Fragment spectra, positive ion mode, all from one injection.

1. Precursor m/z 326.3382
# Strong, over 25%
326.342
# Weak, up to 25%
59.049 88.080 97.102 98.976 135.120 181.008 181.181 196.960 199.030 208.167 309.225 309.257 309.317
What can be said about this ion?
Small ions: 97.102 C7H13+, 59.049 C3H7O+. Eluted at 299 s.

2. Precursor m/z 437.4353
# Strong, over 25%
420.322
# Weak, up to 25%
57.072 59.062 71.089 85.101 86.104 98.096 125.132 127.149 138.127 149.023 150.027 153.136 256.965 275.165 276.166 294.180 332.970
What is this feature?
Small ions: 127.149 C9H19+, 85.101 C6H13+. Eluted at 291 s.

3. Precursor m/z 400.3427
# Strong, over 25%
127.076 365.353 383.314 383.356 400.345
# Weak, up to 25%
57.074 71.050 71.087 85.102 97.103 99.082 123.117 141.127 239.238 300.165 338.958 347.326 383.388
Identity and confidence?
Ion formula probably C23H46NO4+. Eluted at 234 s.

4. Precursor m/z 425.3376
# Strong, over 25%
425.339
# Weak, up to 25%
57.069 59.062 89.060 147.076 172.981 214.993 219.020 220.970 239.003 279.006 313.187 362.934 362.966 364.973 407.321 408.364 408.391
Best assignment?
Small ions: 147.076 C5H11N2O3+, 89.060 C4H9O2+, 57.069 C4H9+. Eluted at 309 s.

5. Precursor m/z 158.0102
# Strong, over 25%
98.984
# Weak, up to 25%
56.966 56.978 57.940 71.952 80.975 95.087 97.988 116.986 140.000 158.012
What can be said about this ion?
Reads as inorganic or metal-containing ion. Eluted at 236 s.

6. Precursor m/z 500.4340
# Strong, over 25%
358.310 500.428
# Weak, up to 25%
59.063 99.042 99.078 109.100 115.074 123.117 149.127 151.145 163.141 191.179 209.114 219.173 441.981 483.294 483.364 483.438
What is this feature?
Small ions: 123.117 C9H15+. Eluted at 235 s.

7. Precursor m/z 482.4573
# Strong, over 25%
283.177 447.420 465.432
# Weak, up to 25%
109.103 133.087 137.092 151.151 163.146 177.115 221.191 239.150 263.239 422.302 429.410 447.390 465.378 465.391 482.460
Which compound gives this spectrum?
Likely formula C30H56O3 ([M+NH4]+, ion C30H60NO3+). Eluted at 244 s.
Annotated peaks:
- 482.460 = C30H60NO3+ precursor
- 465.432 = C30H57O3+ (NH3 lost)
- 447.420 = C30H55O2+ (H2O + NH3 lost)
- 429.410 = C30H53O+ (2 H2O + NH3 lost)
Ranked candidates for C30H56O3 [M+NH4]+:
- 4-hydroxy-5-methyl-3-[(Z)-pentacos-16-enyl]oxolan-2-one, CCCCCCCCC=CCCCCCCCCCCCCCCCC1C(=O)OC(C)C1O (18%)
- O=C1CCCCCCCCCCCCCCCCCCCCCCCCC(=O)OCCCC1 (in silico) (7%)
- 3-hexacosyloxolane-2,5-dione, CCCCCCCCCCCCCCCCCCCCCCCCCCC1CC(=O)OC1=O (4%)
- not listed (71%)

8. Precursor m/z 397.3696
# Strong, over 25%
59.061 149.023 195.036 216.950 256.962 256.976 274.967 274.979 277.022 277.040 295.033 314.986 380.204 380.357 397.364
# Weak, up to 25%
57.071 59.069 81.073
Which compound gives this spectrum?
Small ions: 59.061 C2H7N2+. Eluted at 304 s.

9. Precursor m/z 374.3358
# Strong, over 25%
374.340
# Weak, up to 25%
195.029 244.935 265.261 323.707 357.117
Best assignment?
Ion formula probably C23H45NNaO+. Another ion of the same compound would help confirm this. Eluted at 304 s.

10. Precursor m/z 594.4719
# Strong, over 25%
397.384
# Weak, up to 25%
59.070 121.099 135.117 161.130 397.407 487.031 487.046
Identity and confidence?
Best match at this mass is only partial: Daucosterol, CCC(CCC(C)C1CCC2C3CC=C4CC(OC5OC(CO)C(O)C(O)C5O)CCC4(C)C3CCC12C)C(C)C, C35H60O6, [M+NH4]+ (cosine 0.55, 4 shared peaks). Eluted at 292 s.

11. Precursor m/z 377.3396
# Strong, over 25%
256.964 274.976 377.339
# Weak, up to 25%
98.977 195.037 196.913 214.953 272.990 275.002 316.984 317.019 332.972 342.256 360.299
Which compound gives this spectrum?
Ion formula probably C23H46NaO2+. Another ion of the same compound would help confirm this. Much of the strong signal is not assigned to this ion. Eluted at 266 s.

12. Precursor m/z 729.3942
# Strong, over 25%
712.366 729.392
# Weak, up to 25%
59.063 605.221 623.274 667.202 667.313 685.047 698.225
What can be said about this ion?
Ranked ion formulas (unconfirmed): C39H57N2O11+, score 0.20. Eluted at 228 s.

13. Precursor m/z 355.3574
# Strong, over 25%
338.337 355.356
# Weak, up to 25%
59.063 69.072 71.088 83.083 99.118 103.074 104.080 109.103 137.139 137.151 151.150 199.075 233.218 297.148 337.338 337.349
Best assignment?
Ion formula probably C23H47O2+. Eluted at 262 s.

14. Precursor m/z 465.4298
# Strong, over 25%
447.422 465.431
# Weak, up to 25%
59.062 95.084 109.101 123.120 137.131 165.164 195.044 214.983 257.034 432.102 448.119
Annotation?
Ion formula probably C30H57O3+. Eluted at 244 s.

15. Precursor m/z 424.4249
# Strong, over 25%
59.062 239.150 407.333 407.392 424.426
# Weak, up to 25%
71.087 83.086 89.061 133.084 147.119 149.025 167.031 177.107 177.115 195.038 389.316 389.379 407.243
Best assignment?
Small ions: 83.086 C6H11+, 71.087 C5H11+. Eluted at 312 s.

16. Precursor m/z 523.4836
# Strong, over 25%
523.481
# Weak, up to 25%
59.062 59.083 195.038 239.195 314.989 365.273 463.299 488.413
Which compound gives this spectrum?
Ion formula probably C32H63N2O3+. Another ion of the same compound would help confirm this. Eluted at 245 s.
Annotated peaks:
- 523.481 = C32H63N2O3+ precursor
- 59.062 = C2H7N2+

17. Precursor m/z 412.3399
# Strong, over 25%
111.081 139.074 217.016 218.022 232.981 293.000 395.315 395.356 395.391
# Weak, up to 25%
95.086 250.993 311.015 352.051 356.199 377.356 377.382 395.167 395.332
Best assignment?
Mass differences fit NH3 to 395.315. Small ions: 95.086 C7H11+. Eluted at 296 s.

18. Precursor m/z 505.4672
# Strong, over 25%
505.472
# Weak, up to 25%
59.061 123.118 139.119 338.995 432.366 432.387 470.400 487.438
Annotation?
Small ions: 123.118 C9H15+, 59.061 C2H7N2+. Eluted at 294 s.

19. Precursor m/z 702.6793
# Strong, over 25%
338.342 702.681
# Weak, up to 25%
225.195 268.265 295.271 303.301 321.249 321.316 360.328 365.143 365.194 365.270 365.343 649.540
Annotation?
Ranked ion formulas (unconfirmed): C46H88NO3+, score 0.19. Eluted at 276 s.

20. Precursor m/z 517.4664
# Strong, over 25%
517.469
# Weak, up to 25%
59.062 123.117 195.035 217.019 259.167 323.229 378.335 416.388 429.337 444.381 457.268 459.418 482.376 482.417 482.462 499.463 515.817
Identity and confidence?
Small ions: 123.117 C9H15+, 59.062 C2H7N2+. Eluted at 315 s.

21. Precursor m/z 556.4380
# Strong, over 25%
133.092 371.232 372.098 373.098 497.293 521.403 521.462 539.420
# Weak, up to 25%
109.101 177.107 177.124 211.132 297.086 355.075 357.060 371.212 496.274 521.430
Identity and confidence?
Mass differences fit H2O + NH3 to 521.403. Small ions: 109.101 C8H13+. Eluted at 300 s.

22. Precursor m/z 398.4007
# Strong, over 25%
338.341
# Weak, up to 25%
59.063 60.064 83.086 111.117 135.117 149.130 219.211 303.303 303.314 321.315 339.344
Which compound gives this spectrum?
Ranked ion formulas (unconfirmed): C25H52NO2+, score 0.38. Eluted at 273 s.

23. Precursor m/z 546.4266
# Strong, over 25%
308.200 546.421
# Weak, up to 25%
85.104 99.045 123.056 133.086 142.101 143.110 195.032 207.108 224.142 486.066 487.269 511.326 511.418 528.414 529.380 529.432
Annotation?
Small ions: 99.045 C5H7O2+. Ranked ion formulas (unconfirmed): C32H56N3O4+, score 0.13. Eluted at 297 s.

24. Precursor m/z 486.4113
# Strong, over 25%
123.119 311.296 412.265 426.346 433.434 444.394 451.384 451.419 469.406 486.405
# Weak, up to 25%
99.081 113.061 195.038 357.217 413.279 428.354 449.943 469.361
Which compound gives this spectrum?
Small ions: 113.061 C6H9O2+, 99.081 C6H11O+. Eluted at 306 s.

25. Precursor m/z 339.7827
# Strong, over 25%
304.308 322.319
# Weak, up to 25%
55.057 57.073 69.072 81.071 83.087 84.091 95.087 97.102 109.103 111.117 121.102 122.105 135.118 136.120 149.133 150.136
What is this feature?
Small ions: 135.118 C10H15+, 121.102 C9H13+, 111.117 C8H15+, 97.102 C7H13+, 95.087 C7H11+, 83.087 C6H11+. Eluted at 275 s.

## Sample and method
Source: Mus musculus
Genotype: db/db diabetic
Health: diabetic
Material: Plasma
Method: positive ion mode
Dataset: Metabolomics Workbench ST000667 - GNPS - Diabetic Microvascular Plasma/Tissue Comparison
Accession: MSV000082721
